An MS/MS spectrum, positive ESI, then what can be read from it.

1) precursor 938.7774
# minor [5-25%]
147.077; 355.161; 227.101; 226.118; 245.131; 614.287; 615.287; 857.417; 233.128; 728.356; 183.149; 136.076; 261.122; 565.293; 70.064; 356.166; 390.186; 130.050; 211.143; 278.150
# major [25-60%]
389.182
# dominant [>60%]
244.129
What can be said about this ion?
Fragments with one fitting formula: 70.064 C4H8N+. tR 242 s.

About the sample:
Source: Homo sapiens
Mass spectrometer: maXis
Material: saliva
Time: time point 3
Method: Vials
Extract: methanol
Study: SEED - Saliva Metabolomics
Keywords: SEED, Saliva
Repository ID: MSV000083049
